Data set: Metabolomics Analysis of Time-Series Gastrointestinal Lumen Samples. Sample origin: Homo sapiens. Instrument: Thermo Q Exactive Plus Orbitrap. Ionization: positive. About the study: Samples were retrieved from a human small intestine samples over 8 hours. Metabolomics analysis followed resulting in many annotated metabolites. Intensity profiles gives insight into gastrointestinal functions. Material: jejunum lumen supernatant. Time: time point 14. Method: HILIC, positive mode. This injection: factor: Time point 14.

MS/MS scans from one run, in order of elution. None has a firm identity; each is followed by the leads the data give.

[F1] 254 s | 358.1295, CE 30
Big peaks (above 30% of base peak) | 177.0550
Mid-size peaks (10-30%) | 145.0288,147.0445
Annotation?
Best ion formula, uncertain: C19H20NO6+.
Peak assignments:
  m/z 177.0550 C10H9O3+
  m/z 147.0445 C9H7O2+
  m/z 145.0288 C9H5O2+

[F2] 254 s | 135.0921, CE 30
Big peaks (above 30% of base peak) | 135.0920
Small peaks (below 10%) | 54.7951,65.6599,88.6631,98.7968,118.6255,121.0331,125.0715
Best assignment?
The ion is C8H11N2+. A better scan would help confirm this. The spectrum may be mixed.

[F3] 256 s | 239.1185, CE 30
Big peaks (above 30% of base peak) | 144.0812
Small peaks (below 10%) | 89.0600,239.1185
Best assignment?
Best ion formula, uncertain: C15H15N2O+.
Ranked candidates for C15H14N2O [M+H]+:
  O=c1ccccn1CCc1c[nH]c2ccccc12 (in silico) (0.11)
  1-[2-(1H-indol-3-yl)ethyl]pyrrole-2-carbaldehyde, O=Cc1cccn1CCc1c[nH]c2ccccc12 (0.05)
  other (0.84)
Peak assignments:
  m/z 239.1185 C15H15N2O+ (precursor)
  m/z 144.0812 C10H10N+ (loss of C5H5NO)

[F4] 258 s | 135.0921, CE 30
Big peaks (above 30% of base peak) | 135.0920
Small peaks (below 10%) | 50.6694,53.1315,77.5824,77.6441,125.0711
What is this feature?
The ion is C8H11N2+. A better scan would help confirm this. The spectrum may be mixed.

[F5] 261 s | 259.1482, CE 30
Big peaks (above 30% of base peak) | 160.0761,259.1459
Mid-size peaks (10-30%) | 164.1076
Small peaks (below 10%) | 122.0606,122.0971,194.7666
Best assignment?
Candidate ion formulas, none certain: C12H23N2O2S+, score 0.18.

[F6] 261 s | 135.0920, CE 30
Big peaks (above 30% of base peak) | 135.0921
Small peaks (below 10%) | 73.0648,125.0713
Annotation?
The ion is C8H11N2+. A better scan would help confirm this. The spectrum may be mixed.

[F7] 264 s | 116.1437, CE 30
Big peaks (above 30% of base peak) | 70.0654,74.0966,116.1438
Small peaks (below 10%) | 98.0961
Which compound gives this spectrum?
C7H18N+; most likely C7H17N as [M+H]+. No structure assigned.
Ranked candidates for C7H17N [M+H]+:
  CCCN(CC)CC (0.26)
  3,4-dimethylpentan-2-amine, CC(C)C(C)C(C)N (0.07)
  N-methyl-N-propan-2-ylpropan-2-amine, CC(C)N(C)C(C)C (0.05)
  N-methyl-N-propan-2-ylpropan-1-amine, CCCN(C)C(C)C (0.04)
  other (0.58)
Peak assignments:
  m/z 116.1438 C7H18N+ (precursor)
  m/z 74.0966 C4H12N+ (loss of C3H6)

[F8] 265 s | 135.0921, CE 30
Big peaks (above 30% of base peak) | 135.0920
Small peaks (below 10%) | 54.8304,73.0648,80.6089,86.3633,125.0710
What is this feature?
The ion is C8H11N2+. A better scan would help confirm this. The spectrum may be mixed.
